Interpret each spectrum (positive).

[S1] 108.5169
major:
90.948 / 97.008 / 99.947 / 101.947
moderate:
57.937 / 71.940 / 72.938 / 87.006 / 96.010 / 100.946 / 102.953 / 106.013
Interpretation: Likely inorganic or metal-containing ion. A better scan would help confirm this. RT = 12.2 min

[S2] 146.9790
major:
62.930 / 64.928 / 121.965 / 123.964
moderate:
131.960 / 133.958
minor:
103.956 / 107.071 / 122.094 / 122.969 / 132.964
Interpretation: Likely inorganic or metal-containing ion. RT = 12.1 min

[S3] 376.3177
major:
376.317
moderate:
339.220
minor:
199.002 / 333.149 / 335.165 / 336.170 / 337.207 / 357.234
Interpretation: The ion is C22H43NNaO2+. This ion alone may not settle the call. RT = 8.1 min

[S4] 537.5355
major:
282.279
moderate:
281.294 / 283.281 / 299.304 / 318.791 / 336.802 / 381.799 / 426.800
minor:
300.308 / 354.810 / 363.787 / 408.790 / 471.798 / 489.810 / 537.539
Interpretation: The ion is C34H69N2O2+. RT = 11.4 min

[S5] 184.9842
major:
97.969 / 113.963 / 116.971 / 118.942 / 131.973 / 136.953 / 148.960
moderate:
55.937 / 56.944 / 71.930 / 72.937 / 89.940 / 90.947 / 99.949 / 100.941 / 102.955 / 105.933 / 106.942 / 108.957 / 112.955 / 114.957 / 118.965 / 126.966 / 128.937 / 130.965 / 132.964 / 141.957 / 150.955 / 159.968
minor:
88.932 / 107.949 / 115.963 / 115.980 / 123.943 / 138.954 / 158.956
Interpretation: Likely inorganic or metal-containing ion. A better scan would help confirm this. RT = 12.2 min

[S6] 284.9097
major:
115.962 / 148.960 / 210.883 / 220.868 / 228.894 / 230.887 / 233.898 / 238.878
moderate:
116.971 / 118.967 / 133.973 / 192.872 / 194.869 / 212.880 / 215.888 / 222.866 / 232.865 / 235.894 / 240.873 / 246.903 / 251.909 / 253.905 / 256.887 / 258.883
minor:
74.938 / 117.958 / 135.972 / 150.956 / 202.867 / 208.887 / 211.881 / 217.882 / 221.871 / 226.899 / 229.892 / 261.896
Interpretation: Likely inorganic or metal-containing ion. RT = 11.5 min

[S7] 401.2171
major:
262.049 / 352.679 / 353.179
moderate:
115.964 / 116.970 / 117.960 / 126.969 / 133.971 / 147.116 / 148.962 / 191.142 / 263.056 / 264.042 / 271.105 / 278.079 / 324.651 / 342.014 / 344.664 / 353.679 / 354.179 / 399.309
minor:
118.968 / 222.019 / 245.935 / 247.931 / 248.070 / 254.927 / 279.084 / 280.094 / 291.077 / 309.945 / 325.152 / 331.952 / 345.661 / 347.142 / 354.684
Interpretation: Likely metal adduct ion. RT = 11.4 min

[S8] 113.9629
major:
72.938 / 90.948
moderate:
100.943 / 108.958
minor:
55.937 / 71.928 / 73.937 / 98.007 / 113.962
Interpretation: Likely inorganic or metal-containing ion. RT = 12.2 min

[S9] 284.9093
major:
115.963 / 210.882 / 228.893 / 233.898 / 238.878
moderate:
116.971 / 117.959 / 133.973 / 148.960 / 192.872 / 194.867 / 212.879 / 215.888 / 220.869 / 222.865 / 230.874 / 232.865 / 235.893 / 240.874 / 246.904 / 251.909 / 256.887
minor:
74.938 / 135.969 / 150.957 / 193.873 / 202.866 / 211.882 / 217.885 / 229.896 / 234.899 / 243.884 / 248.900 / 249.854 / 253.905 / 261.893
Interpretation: Likely inorganic or metal-containing ion. RT = 10.9 min

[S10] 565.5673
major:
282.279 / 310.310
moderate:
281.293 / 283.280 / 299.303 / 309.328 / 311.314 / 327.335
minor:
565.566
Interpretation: Tentative composition C36H73N2O2+. This spectrum alone may not be enough to confirm it. RT = 9.5 min

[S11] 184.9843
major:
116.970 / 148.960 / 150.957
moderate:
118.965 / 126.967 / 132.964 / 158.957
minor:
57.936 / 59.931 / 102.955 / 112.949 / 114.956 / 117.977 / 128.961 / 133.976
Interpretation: Likely inorganic or metal-containing ion. RT = 11.6 min

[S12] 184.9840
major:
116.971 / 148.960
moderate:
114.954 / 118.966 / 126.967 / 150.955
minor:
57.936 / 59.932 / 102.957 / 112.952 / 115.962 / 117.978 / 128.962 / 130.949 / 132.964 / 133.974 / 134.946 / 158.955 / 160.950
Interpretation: Likely inorganic or metal-containing ion. RT = 11.0 min

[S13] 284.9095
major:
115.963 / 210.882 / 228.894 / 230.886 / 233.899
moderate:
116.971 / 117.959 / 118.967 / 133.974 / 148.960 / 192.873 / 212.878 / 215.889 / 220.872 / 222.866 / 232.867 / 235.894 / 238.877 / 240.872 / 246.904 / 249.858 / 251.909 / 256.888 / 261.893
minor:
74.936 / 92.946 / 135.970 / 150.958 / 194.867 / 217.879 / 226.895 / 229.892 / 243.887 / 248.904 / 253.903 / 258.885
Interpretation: Likely inorganic or metal-containing ion. RT = 10.4 min

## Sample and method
Source: Mus musculus
MS platform: impact
Method: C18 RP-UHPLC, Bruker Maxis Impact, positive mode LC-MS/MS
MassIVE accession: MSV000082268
